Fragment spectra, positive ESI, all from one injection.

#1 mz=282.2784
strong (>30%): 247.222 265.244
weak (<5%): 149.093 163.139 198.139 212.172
Ion formula probably C18H36NO+. Much of the strong signal is not assigned to this ion. tR 18.5 min.

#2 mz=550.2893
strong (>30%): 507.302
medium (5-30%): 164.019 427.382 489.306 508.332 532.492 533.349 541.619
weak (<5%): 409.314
Ion formula C27H46NNaO7P+; adduct and structure open. A better scan would help confirm this. Much of the strong signal is not assigned to this ion. tR 17.4 min.

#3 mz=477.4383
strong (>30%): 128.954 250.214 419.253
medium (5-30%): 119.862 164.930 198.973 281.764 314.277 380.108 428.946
Ion formula probably C28H58N2NaO2+. Another ion of the same compound would help confirm this. Much of the strong signal is not assigned to this ion. tR 18.2 min.

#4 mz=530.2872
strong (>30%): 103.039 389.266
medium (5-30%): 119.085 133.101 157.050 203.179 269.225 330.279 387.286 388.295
Ion C26H45NO8P+, likely [M+H]+ of C26H44NO8P; structure open. Class: Glycerophospholipids. (p = 0.93). tR 17.3 min.
Structure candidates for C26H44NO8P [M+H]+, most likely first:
  CCCCCC=CCC=CCC=CCC=CCCCC(=O)OCC(COP(=O)(O)OCCN)OC=O (in silico): 7%
  CCCCCC=CCC=CCC=CCC=CCCCC(=O)OC(COC=O)COP(=O)(O)OCCN (in silico): 6%
  none of these: 87%
Peaks:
  m/z 330.279 C22H36NO+
  m/z 269.225 C20H29+
  m/z 203.179 C15H23+
  m/z 157.050 C7H9O4+
  m/z 133.101 C10H13+
  m/z 119.085 C9H11+
  m/z 103.039 C4H7O3+

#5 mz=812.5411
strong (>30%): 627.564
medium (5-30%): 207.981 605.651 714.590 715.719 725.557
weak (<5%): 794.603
Ion formula probably C44H79NO10P+. A better scan would help confirm this. (p = 0.78). tR 17.7 min.

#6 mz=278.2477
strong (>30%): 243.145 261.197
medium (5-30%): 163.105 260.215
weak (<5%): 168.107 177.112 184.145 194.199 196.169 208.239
Ion formula C18H32NO+; adduct and structure open. A better scan would help confirm this. Much of the strong signal is not assigned to this ion. tR 17.8 min.

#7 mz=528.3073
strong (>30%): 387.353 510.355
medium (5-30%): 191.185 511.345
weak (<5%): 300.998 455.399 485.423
Ion formula C27H47NO7P+; adduct and structure open. A better scan would help confirm this. tR 18.2 min.

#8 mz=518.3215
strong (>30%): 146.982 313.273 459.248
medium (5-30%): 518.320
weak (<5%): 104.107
A weak lead: LPC 16:0, C24H50NO7P, [M+Na]+. (p = 0.64). tR 18.1 min.
Peaks:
  m/z 518.320 C24H50NNaO7P+ precursor
  m/z 459.248 C21H41NaO7P+ loss of C3H9N
  m/z 313.273 C19H37O3+
  m/z 146.982 C2H5NaO4P+

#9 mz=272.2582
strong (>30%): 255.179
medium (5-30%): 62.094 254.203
Ion formula probably C16H34NO2+. Much of the strong signal is not assigned to this ion. tR 17.5 min.

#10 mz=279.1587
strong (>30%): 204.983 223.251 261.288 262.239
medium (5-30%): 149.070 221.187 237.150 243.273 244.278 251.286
Ion formula C16H23O4+; adduct and structure open. A better scan would help confirm this. Much of the strong signal is not assigned to this ion. tR 17.8 min.

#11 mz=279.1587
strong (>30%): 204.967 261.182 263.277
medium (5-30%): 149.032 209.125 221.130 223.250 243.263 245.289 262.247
Ion formula C16H23O4+; adduct and structure open. A better scan would help confirm this. Much of the strong signal is not assigned to this ion. tR 16.8 min.

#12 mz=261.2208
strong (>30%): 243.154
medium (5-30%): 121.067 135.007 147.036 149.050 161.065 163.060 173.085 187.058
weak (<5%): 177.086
Ion formula probably C18H29O+. A better scan would help confirm this. Much of the strong signal is not assigned to this ion. tR 18.0 min.

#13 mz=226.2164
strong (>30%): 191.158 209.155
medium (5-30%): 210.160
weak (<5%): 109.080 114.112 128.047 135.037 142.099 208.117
Ion formula C14H28NO+; adduct and structure open. A better scan would help confirm this. Much of the strong signal is not assigned to this ion. tR 17.6 min.

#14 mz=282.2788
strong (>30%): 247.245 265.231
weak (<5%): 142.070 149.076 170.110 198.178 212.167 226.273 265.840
Ion formula probably C18H36NO+. A better scan would help confirm this. Much of the strong signal is not assigned to this ion. tR 17.3 min.

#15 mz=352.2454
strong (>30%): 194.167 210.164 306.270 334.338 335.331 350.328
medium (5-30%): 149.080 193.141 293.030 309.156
Ion formula probably C18H35NNaO4+. A better scan would help confirm this. Much of the strong signal is not assigned to this ion. tR 18.0 min.

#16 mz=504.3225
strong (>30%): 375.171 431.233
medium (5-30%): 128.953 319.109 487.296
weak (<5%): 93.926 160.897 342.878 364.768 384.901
Ion C29H47NO4P+, likely [M+NH4]+ of C29H43O4P; structure open. (p = 0.72). tR 17.2 min.
Structure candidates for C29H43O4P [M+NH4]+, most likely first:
  CC(C)(C)c1cc2c(c(C(C)(C)C)c1)OP(=O)(O)Oc1c(cc(C(C)(C)C)cc1C(C)(C)C)C2: 36%
  none of these: 64%
Peaks:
  m/z 487.296 C29H44O4P+ loss of NH3
  m/z 431.233 C25H36O4P+ loss of C4H11N
  m/z 375.171 C21H28O4P+ loss of C8H19N
  m/z 319.109 C17H20O4P+ loss of C12H27N

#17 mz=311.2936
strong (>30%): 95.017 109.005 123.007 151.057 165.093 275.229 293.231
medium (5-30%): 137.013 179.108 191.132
Ion formula probably C20H39O2+. Much of the strong signal is not assigned to this ion. tR 18.5 min.

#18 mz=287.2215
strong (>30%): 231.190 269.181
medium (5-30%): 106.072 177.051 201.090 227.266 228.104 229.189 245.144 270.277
Ion formula probably C16H31O4+. A better scan would help confirm this. tR 18.0 min.

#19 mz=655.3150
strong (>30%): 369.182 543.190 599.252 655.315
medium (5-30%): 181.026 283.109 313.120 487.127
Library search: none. Tentative formulas, best first: C40H44N2NaO5+ 0.20. Mass differences fit C4H8 to 599.252. tR 17.1 min.

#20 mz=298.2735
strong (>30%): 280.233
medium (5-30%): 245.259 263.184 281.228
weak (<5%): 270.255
Ion formula C18H36NO2+; adduct and structure open. Much of the strong signal is not assigned to this ion. tR 17.3 min.

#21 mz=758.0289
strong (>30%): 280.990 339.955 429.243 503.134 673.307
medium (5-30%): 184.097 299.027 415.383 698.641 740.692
Likely siloxane background ion. A better scan would help confirm this. (p = 0.93). tR 17.8 min.

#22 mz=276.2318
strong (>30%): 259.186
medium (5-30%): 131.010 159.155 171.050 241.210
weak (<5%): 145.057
Ion formula C18H30NO+; adduct and structure open. A better scan would help confirm this. Much of the strong signal is not assigned to this ion. tR 16.4 min.

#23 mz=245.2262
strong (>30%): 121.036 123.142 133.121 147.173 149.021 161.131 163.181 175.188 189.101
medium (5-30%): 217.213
Ion formula C18H29+; adduct and structure open. A better scan would help confirm this. Much of the strong signal is not assigned to this ion. tR 16.9 min.

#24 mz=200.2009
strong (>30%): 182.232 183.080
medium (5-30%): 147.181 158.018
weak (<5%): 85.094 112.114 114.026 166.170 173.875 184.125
Ion formula probably C12H26NO+. A better scan would help confirm this. Much of the strong signal is not assigned to this ion. tR 17.6 min.

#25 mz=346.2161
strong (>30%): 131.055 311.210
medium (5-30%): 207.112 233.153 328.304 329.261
Ion formula probably C24H28NO+. A better scan would help confirm this. Much of the strong signal is not assigned to this ion. tR 16.4 min.

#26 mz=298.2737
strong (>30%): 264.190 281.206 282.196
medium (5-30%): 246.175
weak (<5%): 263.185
Ion formula probably C18H36NO2+. Much of the strong signal is not assigned to this ion. tR 16.9 min.

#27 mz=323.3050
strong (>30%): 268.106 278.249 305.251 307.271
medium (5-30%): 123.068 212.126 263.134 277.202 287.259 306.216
Ion formula probably C20H39N2O+. A better scan would help confirm this. tR 18.1 min.

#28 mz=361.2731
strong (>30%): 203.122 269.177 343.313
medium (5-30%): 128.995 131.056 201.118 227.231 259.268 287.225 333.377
Ion formula probably C23H37O3+. Much of the strong signal is not assigned to this ion. tR 16.5 min.

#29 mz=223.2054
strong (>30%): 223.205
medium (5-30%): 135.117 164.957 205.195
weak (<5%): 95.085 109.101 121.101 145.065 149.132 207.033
Ion C15H27O+, likely [M+H]+ of C15H26O; structure open. (p = 0.81). tR 17.7 min.
Peaks:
  m/z 223.205 C15H27O+ precursor
  m/z 205.195 C15H25+ loss of H2O
  m/z 149.132 C11H17+ loss of C4H10O
  m/z 135.117 C10H15+ loss of C5H12O
  m/z 121.101 C9H13+ loss of C6H14O
  m/z 109.101 C8H13+ loss of C7H14O
  m/z 95.085 C7H11+ loss of C8H16O

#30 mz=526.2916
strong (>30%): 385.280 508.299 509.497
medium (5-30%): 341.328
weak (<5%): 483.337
Ion formula probably C27H45NO7P+. A better scan would help confirm this. Much of the strong signal is not assigned to this ion. tR 16.7 min.

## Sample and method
Source: Homo sapiens
MS platform: LTQ Orbitrap Velos
This injection: treatment: MERS-CoV delta16 mutant infection; time: 3 hours; method: lipidomics, positive mode; material: Calu-3 2B4 cells
Study: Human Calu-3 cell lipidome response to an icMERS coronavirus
